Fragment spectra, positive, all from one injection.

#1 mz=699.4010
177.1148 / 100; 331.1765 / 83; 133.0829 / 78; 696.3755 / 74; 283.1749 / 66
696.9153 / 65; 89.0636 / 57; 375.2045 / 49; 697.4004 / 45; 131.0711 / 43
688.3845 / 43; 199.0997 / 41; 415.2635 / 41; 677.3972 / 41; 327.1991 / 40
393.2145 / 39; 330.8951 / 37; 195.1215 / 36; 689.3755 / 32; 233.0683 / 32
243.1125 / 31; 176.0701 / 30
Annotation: Not annotated. Retention 3.5 min.

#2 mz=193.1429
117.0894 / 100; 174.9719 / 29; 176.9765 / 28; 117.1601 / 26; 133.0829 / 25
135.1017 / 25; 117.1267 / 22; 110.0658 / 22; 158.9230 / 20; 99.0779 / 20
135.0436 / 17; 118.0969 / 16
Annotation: Low-mass fragments fit 118.0969 C4H12N3O+, 117.1267 C7H17O+. Tentative formulas, best first: C9H21O4+, score 0.11. Retention 2.3 min.

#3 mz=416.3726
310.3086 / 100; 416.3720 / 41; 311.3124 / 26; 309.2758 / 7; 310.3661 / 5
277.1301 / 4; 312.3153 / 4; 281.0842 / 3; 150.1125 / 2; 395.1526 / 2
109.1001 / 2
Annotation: Tentative formulas, best first: C24H50NO4+, score 0.23. Retention 7.4 min.

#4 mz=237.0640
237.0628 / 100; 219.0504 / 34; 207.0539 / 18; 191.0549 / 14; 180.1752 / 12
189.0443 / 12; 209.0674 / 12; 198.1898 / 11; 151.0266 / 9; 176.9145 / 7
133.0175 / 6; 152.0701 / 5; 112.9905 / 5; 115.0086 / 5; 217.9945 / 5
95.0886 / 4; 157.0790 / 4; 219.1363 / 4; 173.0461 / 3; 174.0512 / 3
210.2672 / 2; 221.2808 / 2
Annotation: Likely metal adduct ion. Retention 4.8 min.

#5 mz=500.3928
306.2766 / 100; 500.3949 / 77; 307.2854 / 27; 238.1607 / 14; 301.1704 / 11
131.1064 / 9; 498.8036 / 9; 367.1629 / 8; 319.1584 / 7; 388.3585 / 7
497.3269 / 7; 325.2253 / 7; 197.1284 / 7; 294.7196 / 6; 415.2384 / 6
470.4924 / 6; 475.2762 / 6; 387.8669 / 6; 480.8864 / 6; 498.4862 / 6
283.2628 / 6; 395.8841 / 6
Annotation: Tentative formulas, best first: C28H54NO6+, score 0.22. Retention 6.5 min.

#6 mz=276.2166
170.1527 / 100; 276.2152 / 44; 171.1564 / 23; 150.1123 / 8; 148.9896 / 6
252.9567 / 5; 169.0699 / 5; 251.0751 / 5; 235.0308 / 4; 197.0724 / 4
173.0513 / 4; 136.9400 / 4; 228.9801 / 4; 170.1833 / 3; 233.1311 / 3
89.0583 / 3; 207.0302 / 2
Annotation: Low-mass fragments fit 150.1123 C6H16NO3+. Tentative formulas, best first: C14H30NO4+, score 0.13. Retention 3.9 min.

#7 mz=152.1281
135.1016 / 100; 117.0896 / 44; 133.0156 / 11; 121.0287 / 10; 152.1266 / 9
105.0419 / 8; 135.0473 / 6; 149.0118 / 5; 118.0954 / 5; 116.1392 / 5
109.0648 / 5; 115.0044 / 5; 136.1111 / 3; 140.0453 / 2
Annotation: Ion formula probably C6H18NO3+. Another ion of the same compound would help confirm this. Retention 3.2 min.
Fragment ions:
152.1266 precursor
135.1016 C6H15O3+ loss of NH3
117.0896 C6H13O2+ loss of H2O + NH3

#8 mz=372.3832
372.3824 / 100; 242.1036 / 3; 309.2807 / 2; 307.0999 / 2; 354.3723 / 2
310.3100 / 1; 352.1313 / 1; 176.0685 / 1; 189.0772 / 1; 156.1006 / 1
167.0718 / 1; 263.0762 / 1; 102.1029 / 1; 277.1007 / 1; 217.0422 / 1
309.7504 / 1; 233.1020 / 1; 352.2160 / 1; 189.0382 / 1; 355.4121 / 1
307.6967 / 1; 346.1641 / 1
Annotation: Neutral losses: H2O to 354.3723. Low-mass fragments fit 102.1029 C4H12N3+. Retention 7.5 min.

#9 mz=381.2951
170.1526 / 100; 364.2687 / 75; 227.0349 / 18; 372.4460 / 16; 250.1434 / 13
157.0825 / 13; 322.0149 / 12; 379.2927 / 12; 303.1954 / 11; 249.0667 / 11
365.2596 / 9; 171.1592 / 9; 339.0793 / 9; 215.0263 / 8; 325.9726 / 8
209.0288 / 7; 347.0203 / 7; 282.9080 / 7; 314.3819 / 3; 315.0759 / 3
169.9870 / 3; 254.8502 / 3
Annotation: Neutral losses: NH3 to 364.2687. Tentative formulas, best first: C18H41N2O6+, score 0.27. Retention 4.1 min.

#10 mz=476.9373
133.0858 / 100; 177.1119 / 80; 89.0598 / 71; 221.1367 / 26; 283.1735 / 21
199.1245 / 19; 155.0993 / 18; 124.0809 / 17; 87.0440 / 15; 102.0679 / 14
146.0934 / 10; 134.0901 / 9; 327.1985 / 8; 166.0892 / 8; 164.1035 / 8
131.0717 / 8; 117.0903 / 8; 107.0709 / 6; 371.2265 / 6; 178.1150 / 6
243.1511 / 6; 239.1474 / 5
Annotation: Low-mass fragments fit 89.0598 C4H9O2+, 87.0440 C4H7O2+. Possible markers: 89.0598 (polyethylene glycol unit). Retention 3.8 min.

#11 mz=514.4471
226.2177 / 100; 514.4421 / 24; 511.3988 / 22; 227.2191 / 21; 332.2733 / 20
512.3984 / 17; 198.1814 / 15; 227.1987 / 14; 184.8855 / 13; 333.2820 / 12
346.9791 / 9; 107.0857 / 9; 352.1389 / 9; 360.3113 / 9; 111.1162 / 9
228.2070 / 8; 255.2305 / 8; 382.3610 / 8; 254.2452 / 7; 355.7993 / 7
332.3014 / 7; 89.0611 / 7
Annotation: Ion formula probably C30H60NO5+. Retention 8.6 min.

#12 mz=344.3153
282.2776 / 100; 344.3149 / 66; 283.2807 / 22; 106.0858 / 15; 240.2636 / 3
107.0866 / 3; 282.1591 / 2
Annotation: Ion formula probably C20H42NO3+. Retention 6.8 min.
Candidates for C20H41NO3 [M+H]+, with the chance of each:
0.17 N-[2-(2-hydroxyethoxy)ethyl]hexadecanamide, CCCCCCCCCCCCCCCC(=O)NCCOCCO
0.83 something else
Fragment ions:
344.3149 precursor
282.2776 C18H36NO+ loss of C2H6O2
106.0858 C4H12NO2+

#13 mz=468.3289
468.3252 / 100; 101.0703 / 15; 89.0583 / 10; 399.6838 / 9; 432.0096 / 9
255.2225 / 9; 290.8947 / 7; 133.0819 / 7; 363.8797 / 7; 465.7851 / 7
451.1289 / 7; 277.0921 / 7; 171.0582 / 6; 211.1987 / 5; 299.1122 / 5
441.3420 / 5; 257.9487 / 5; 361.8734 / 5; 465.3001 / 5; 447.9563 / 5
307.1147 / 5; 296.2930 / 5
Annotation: Low-mass fragments fit 101.0703 C4H9N2O+, 89.0583 C4H9O2+. Possible markers: 89.0583 (polyethylene glycol unit). Retention 6.5 min.

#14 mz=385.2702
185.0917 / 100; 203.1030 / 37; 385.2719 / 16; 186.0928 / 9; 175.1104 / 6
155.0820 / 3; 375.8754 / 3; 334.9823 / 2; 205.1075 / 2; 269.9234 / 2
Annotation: Tentative formulas, best first: C20H37N2O5+, score 0.27. Retention 5.2 min.

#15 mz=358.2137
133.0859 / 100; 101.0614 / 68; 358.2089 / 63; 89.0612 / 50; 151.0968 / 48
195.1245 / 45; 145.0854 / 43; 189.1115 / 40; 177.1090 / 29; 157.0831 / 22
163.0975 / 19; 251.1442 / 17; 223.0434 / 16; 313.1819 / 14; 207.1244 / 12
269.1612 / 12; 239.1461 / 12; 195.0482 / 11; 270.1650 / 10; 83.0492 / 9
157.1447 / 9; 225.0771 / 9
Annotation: Low-mass fragments fit 101.0614 C5H9O2+, 89.0612 C4H9O2+. Possible markers: 89.0612 (polyethylene glycol unit). Retention 2.2 min.

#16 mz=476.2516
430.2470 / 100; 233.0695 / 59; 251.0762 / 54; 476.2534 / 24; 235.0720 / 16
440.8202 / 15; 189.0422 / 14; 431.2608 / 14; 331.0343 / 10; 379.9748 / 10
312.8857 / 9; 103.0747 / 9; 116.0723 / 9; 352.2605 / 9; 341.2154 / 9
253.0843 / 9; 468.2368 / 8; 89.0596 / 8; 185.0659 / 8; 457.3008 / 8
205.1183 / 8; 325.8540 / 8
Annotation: Neutral losses: CH2O2 to 430.2470. Low-mass fragments fit 116.0723 C5H10NO2+, 89.0596 C4H9O2+. Retention 4.8 min.

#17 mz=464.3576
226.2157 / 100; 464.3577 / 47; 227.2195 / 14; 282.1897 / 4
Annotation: Likely CCCCCCCCCCCC(=O)NCCOCCOCCOCCOCCOCCO or a close isomer (C24H49NO7, [M+H]+). Class: Carboxylic acids and derivatives. Retention 5.4 min.
Candidates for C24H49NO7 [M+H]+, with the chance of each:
0.79 CCCCCCCCCCCC(=O)NCCOCCOCCOCCOCCOCCO
0.21 something else
Fragment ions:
464.3577 precursor
282.1897 C12H28NO6+
226.2157 C14H28NO+

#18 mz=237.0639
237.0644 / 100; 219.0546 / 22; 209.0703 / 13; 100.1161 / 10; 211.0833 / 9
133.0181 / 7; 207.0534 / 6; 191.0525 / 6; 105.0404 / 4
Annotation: Neutral losses: H2O to 219.0546, CO to 209.0703, CH2O to 207.0534. Retention 5.7 min.

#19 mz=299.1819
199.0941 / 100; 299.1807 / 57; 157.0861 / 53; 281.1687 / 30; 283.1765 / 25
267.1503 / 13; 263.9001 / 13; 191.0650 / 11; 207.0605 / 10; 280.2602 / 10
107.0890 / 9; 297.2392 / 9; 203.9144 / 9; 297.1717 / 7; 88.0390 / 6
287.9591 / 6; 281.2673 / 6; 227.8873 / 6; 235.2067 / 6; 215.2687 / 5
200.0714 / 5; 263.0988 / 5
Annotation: Low-mass fragments fit 88.0390 C3H6NO2+. Tentative formulas, best first: C11H27N2O7+, score 0.13. Retention 4.8 min.

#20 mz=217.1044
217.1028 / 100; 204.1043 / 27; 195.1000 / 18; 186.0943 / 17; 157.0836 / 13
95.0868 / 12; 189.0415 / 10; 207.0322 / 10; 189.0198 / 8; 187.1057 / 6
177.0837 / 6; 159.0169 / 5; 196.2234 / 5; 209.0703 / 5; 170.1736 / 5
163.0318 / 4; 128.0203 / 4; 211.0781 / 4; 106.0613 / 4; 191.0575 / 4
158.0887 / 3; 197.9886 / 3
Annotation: Neutral losses: C2H4O2 to 157.0836. Low-mass fragments fit 95.0868 C7H11+. Retention 5.1 min.

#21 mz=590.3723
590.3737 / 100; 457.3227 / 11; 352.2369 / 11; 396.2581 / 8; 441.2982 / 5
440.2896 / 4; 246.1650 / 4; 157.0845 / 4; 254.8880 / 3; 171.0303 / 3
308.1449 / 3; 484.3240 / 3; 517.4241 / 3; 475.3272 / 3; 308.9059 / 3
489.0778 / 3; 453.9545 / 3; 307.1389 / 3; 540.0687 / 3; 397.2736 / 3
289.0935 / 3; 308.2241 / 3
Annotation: Tentative formulas, best first: C33H52NO8+, score 0.11. Retention 2.4 min.

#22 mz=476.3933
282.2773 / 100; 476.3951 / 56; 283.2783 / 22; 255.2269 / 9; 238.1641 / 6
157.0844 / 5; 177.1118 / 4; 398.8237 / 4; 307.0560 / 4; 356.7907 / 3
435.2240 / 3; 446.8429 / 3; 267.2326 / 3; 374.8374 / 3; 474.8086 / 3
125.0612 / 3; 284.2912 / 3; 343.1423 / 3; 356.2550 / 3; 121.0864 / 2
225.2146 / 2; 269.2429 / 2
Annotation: Tentative formulas, best first: C26H54NO6+, score 0.17. Retention 6.8 min.

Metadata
Organism: Homo sapiens
MS platform: maXis
Sample: method: C18 reverse phase, ESI positive, maXis; clinical group: healthy; extract: ethanol-water 1:1; material: facial skin swab
Title: Shiseido skin samples
MassIVE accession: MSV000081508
